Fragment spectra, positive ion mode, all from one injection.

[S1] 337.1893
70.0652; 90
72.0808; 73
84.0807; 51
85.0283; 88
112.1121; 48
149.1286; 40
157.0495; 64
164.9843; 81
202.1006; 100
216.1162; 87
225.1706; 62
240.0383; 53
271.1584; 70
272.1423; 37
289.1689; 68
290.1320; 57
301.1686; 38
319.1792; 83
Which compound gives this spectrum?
Losses from the precursor: H2O to 319.1792, 2 H2O to 301.1686. By mass alone: 149.1286 C6H17N2O2+, 112.1121 C7H14N+, 85.0283 C4H5O2+, 84.0807 C5H10N+, 72.0808 C4H10N+, 70.0652 C4H8N+. Formula: undetermined. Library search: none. Observed at 40 s.

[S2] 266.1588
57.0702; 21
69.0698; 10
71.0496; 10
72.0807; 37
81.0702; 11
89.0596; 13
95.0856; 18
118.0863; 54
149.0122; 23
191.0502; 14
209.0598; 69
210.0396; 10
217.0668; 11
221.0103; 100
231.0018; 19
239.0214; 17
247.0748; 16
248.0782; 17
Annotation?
By mass alone: 118.0863 C5H12NO2+, 95.0856 C7H11+, 89.0596 C4H9O2+, 81.0702 C6H9+, 72.0807 C4H10N+, 71.0496 C4H7O+, 69.0698 C5H9+, 57.0702 C4H9+. Formula: undetermined. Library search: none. Observed at 54 s.

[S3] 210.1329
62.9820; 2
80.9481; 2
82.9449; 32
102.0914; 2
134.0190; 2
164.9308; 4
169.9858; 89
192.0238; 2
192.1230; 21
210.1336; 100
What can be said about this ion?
Best ion formula, uncertain: C8H20NO5+. Another ion of the same compound would help confirm this. Observed at 38 s.

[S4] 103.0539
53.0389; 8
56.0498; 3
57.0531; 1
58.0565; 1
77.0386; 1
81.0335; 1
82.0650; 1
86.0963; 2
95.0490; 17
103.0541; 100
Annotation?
The ion is C8H7+. This scan alone may not settle the call. Observed at 135 s.

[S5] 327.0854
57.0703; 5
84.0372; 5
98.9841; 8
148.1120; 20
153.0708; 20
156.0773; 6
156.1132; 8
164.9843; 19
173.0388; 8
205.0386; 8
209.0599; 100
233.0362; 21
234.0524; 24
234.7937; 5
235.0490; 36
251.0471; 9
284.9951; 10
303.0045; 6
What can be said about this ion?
By mass alone: 156.1132 C7H14N3O+, 148.1120 C10H14N+, 57.0703 C4H9+. Formula: undetermined. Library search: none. Observed at 85 s.

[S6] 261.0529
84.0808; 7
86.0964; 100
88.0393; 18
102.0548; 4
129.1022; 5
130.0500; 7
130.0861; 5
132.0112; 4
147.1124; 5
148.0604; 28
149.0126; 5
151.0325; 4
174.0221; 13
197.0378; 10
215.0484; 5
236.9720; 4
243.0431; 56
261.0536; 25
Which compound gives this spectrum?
Best ion formula, uncertain: C9H13N2O5S+. (p = 0.54). Observed at 104 s.
Peak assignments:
  84.0808 = C5H10N+
  88.0393 = C3H6NO2+
  102.0548 = C4H8NO2+
  129.1022 = C6H13N2O+
  130.0500 = C5H8NO3+
  130.0861 = C6H12NO2+
  148.0604 = C5H10NO4+
  174.0221 = C6H8NO3S+
  197.0378 = C8H9N2O2S+
  215.0484 = C8H11N2O3S+
  243.0431 = C9H11N2O4S+
  261.0536 = precursor

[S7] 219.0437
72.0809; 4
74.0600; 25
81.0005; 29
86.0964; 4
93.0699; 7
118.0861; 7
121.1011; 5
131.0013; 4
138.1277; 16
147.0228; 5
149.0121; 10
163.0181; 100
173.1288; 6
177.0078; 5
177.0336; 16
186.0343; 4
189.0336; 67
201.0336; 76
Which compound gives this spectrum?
Losses from the precursor: H2O to 201.0336, CH2O to 189.0336, C2H2O to 177.0336. By mass alone: 93.0699 C7H9+, 74.0600 C3H8NO+. Formula: undetermined. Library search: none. Observed at 72 s.

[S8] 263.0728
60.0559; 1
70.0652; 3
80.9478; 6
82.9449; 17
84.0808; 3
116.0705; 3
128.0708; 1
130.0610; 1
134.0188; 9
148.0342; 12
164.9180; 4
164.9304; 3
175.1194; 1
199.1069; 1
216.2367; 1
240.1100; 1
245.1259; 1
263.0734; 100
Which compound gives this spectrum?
Formula: undetermined. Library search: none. Observed at 38 s.

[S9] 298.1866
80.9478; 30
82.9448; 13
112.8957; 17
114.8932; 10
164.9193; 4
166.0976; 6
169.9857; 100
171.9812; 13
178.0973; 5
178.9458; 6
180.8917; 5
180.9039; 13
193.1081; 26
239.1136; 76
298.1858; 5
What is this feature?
Losses from the precursor: C3H9N to 239.1136. By mass alone: 166.0976 C8H12N3O+. Formula: undetermined. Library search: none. Observed at 36 s.

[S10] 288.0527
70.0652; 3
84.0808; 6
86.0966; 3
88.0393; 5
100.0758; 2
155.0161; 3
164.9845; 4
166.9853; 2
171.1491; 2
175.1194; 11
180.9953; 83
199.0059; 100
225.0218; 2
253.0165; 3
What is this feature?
Best ion formula, uncertain: C11H14NO6S+. (p = 0.66). Observed at 123 s.
Peak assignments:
  84.0808 = C5H10N+
  88.0393 = C3H6NO2+
  180.9953 = C8H5O3S+
  199.0059 = C8H7O4S+

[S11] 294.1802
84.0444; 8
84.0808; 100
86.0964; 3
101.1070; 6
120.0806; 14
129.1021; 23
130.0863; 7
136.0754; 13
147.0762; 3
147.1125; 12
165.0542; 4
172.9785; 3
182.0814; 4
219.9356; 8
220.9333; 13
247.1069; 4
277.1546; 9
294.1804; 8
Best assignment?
Tentatively Lysylphenylalanine, NCCCCC(N)C(=O)NC(Cc1ccccc1)C(=O)O or a related isomer (C15H23N3O3, [M+H]+). Class: Carboxylic acids and derivatives. (p = 0.55). Observed at 122 s.
Peak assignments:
  84.0444 = C4H6NO+
  84.0808 = C5H10N+
  101.1070 = C5H13N2+
  120.0806 = C8H10N+
  129.1021 = C6H13N2O+
  130.0863 = C6H12NO2+
  136.0754 = C8H10NO+
  147.1125 = C6H15N2O2+
  165.0542 = C9H9O3+
  277.1546 = C15H21N2O3+
  294.1804 = precursor
Ranked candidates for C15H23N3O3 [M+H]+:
  Lysylphenylalanine, NCCCCC(N)C(=O)NC(Cc1ccccc1)C(=O)O, p=0.55
  phenylalanyllysine, NCCCCC(NC(=O)C(N)Cc1ccccc1)C(=O)O, p=0.06
  none of these, p=0.39

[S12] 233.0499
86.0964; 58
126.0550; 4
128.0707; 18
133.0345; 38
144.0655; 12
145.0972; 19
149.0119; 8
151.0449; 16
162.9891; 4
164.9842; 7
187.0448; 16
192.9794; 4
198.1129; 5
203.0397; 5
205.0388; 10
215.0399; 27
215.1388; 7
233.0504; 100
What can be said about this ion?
Losses from the precursor: H2O to 215.0399, CH2O2 to 187.0448. Formula: undetermined. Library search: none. Observed at 90 s.

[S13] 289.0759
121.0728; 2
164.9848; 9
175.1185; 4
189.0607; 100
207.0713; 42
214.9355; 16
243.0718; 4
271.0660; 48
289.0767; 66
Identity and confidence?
Losses from the precursor: H2O to 271.0660. Candidate ion formulas, none certain: C12H18ClN2O2S+, score 0.53; C11H18N2O3PS+, score 0.08. If right, neutral C12H17ClN2O2S, [M+H]+. Under C12H18ClN2O2S+: fragments: 271.0660 C12H16ClN2OS+, 243.0718 C11H16ClN2S+, 207.0713 C8H16ClN2S+. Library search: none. Observed at 80 s.

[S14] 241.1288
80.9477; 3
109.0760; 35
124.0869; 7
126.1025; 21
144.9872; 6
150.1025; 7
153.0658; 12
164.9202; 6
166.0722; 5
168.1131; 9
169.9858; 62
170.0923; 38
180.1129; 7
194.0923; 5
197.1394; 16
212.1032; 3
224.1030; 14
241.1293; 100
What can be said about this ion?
[M+H]+ of C10H16N4O3, probably Anserine, Cn1cncc1CC(NC(=O)CCN)C(=O)O. Class: Peptidomimetics. (p = 0.77). Observed at 37 s.
Peak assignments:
  109.0760 = C6H9N2+
  124.0869 = C6H10N3+
  126.1025 = C6H12N3+
  150.1025 = C8H12N3+
  153.0658 = C7H9N2O2+
  168.1131 = C8H14N3O+
  170.0923 = C7H12N3O2+
  180.1129 = C9H14N3O+
  194.0923 = C9H12N3O2+
  197.1394 = C9H17N4O+
  212.1032 = C9H14N3O3+
  224.1030 = C10H14N3O3+
  241.1293 = precursor
Ranked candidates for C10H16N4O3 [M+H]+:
  Anserine, Cn1cncc1CC(NC(=O)CCN)C(=O)O, p=0.77
  Balenine, Cn1cnc(CC(NC(=O)CCN)C(=O)O)c1, p=0.04
  none of these, p=0.19

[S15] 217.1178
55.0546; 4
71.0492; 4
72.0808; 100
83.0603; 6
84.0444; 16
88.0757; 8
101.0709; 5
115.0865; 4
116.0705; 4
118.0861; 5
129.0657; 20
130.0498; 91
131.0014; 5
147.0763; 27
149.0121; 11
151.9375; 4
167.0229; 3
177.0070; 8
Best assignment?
Tentatively butyrylglutamine, CCCC(=O)NC(CCC(N)=O)C(=O)O or a related isomer (C9H16N2O4, [M+H]+). Class: Carboxylic acids and derivatives. (p = 0.60). Observed at 131 s.
Peak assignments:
  55.0546 = C4H7+
  71.0492 = C4H7O+
  72.0808 = C4H10N+
  83.0603 = C4H7N2+
  84.0444 = C4H6NO+
  88.0757 = C4H10NO+
  101.0709 = C4H9N2O+
  116.0705 = C5H10NO2+
  118.0861 = C5H12NO2+
  129.0657 = C5H9N2O2+
  130.0498 = C5H8NO3+
  147.0763 = C5H11N2O3+
Ranked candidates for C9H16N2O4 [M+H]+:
  butyrylglutamine, CCCC(=O)NC(CCC(N)=O)C(=O)O, p=0.28
  isobutyrylglutamine, CC(C)C(=O)NC(CCC(N)=O)C(=O)O, p=0.04
  none of these, p=0.68

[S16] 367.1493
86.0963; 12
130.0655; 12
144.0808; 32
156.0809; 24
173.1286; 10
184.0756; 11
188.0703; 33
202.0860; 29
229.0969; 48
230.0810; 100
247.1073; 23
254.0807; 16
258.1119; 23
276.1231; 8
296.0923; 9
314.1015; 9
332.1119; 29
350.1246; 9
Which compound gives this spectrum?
Likely 1-beta-D-Glucopyranosyl-L-tryptophan, NC(Cc1cn(C2OC(CO)C(O)C(O)C2O)c2ccccc12)C(=O)O or a close isomer (C17H22N2O7, [M+H]+). (p = 0.74). Observed at 128 s.
Peak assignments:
  86.0963 = C5H12N+
  130.0655 = C9H8N+
  144.0808 = C10H10N+
  156.0809 = C11H10N+
  173.1286 = C8H17N2O2+
  184.0756 = C12H10NO+
  188.0703 = C11H10NO2+
  202.0860 = C12H12NO2+
  229.0969 = C13H13N2O2+
  230.0810 = C13H12NO3+
  247.1073 = C13H15N2O3+
  254.0807 = C15H12NO3+
  258.1119 = C15H16NO3+
  276.1231 = C15H18NO4+
  296.0923 = C17H14NO4+
  314.1015 = C17H16NO5+
  332.1119 = C17H18NO6+
  350.1246 = C17H20NO7+
Ranked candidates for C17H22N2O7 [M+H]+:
  Tryptophan 2-C-mannoside, NC(Cc1c(C2OC(CO)C(O)C(O)C2O)[nH]c2ccccc12)C(=O)O, p=0.30
  O=C(O)C1Cc2c([nH]c3ccccc23)C(C(O)C(O)C(O)C(O)CO)N1, p=0.12
  1-beta-D-Glucopyranosyl-L-tryptophan, NC(Cc1cn(C2OC(CO)C(O)C(O)C2O)c2ccccc12)C(=O)O, p=0.10
  none of these, p=0.48

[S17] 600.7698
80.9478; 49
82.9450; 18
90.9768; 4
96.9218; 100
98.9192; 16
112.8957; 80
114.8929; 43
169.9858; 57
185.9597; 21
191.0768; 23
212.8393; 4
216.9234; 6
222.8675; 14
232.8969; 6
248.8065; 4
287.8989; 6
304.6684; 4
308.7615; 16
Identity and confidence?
Reads as inorganic or metal-containing ion. (p = 0.65). Observed at 36 s.

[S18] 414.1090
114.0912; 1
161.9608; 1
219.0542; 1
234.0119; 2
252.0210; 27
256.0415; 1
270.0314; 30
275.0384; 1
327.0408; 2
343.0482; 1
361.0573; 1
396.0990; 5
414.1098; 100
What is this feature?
Losses from the precursor: H2O to 396.0990. Candidate ion formulas, none certain: C18H19F3N3O3S+, score 0.74. If right, neutral C18H18F3N3O3S, [M+H]+. Under C18H19F3N3O3S+: peaks explained: 396.0990 C18H17F3N3O2S+, 327.0408 C14H10F3N2O2S+, 270.0314 C11H7F3N3S+, 256.0415 C14H10NO2S+, 252.0210 C10H4F2N3O3+, 234.0119 C7H3F3N3O3+. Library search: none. Observed at 109 s.

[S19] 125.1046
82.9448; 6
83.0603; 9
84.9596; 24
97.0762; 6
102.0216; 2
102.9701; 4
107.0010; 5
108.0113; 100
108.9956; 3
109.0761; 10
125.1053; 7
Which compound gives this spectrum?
Formula: undetermined. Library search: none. Observed at 36 s.

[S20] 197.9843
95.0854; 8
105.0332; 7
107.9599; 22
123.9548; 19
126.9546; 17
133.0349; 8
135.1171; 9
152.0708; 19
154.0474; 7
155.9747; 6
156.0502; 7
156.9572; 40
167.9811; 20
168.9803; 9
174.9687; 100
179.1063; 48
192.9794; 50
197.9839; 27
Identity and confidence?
Formula: undetermined. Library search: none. Observed at 75 s.

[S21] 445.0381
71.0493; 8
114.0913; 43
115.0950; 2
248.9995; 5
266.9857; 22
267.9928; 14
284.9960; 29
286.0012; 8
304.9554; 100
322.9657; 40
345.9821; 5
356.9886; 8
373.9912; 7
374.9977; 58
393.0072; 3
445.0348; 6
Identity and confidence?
By mass alone: 114.0913 C6H12NO+, 71.0493 C4H7O+. Formula: undetermined. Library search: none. Observed at 105 s.

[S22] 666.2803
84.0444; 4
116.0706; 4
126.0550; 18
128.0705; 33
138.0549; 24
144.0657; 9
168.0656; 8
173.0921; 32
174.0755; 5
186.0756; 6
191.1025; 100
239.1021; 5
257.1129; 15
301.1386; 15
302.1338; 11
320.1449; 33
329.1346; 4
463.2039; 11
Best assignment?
Tentatively CC(=O)NC1C(O)OC(CO)C(O)C1OC(C)C(=O)NC(C)C(=O)NC(CCC(=O)NC(CCCC(N)C(=O)O)C(=O)O)C(=O)O or a related isomer (C26H43N5O15, [M+H]+). Class: Saccharolipids. (p = 0.53). Observed at 108 s.
Peak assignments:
  126.0550 = C6H8NO2+
  128.0705 = C6H10NO2+
  138.0549 = C7H8NO2+
  144.0657 = C6H10NO3+
  168.0656 = C8H10NO3+
  173.0921 = C7H13N2O3+
  174.0755 = C7H12NO4+
  186.0756 = C8H12NO4+
  191.1025 = C7H15N2O4+
  239.1021 = C11H15N2O4+
  257.1129 = C11H17N2O5+
  301.1386 = C13H21N2O6+
  302.1338 = C12H20N3O6+
  320.1449 = C12H22N3O7+
  463.2039 = C18H31N4O10+
Ranked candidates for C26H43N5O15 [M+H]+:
  CC(=O)NC1C(O)OC(CO)C(O)C1OC(C)C(=O)NC(C)C(=O)NC(CCC(=O)NC(CCCC(N)C(=O)O)C(=O)O)C(=O)O, p=0.53
  CC(=O)NC(C=O)C(OC(C)C(=O)NC(C)C(=O)NC(CCC(=O)NC(CCCC(N)C(=O)O)C(=O)O)C(=O)O)C(O)C(O)CO, p=0.10
  CC(=O)NC1C(O)OC(CO)C(OC(C)C(=O)NC(C)C(=O)NC(CCC(=O)NC(CCCC(N)C(=O)O)C(=O)O)C(=O)O)C1O, p=0.05
  CC(=O)NC1C(O)OC(CO)C(O)C1OC(C)C(=O)NC(C)C(=O)NC(CCC(=O)O)C(=O)NC(CCCC(N)C(=O)O)C(=O)O, p=0.03
  none of these, p=0.29

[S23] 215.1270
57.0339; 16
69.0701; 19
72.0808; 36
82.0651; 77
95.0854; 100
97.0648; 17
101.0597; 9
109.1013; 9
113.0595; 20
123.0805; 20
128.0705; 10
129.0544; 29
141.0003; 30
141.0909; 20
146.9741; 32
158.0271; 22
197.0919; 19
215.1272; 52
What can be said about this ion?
Best ion formula, uncertain: C11H19O4+. (p = 0.77). Observed at 52 s.
Peak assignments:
  57.0339 = C3H5O+
  69.0701 = C5H9+
  95.0854 = C7H11+
  97.0648 = C6H9O+
  101.0597 = C5H9O2+
  109.1013 = C8H13+
  113.0595 = C6H9O2+
  123.0805 = C8H11O+
  129.0544 = C6H9O3+
  141.0909 = C8H13O2+
  215.1272 = precursor

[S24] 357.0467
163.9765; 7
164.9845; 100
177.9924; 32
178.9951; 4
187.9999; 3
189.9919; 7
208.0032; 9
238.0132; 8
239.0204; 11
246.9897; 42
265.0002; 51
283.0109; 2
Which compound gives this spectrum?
Candidate ion formulas, none certain: C13H14N2O8P+, score 0.85. If right, neutral C13H13N2O8P, [M+H]+. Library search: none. Observed at 81 s.

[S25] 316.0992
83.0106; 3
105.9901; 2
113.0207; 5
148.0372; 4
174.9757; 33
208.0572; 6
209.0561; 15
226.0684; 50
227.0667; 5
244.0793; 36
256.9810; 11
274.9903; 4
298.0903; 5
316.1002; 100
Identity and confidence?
Tentatively N-Acetylmuramic Acid, CC(=O)NC1C(O)OC(CO)C(O)C1OC(C)C(=O)O or a related isomer (C11H19NO8, [M+Na]+). Class: Organooxygen compounds. (p = 0.63). Observed at 86 s.
Peak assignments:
  83.0106 = C2H4NaO2+
  105.9901 = C3HNNaO2+
  113.0207 = C3H6NaO3+
  148.0372 = C6H7NNaO2+
  208.0572 = C8H11NNaO4+
  226.0684 = C8H13NNaO5+
  244.0793 = C8H15NNaO6+
  298.0903 = C11H17NNaO7+
  316.1002 = precursor
Ranked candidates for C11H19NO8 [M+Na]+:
  N-Acetylmuramic Acid, CC(=O)NC1C(O)OC(CO)C(O)C1OC(C)C(=O)O, p=0.47
  none of these, p=0.53

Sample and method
Source: Panthera pardus
Acquired on: Q Exactive
Preparation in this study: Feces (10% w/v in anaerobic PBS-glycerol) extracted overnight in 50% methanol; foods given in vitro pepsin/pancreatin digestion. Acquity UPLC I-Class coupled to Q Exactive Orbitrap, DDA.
Extract: 50% methanol
Method: LC-MS/MS, Q Exactive, DDA
Material: feces
Project: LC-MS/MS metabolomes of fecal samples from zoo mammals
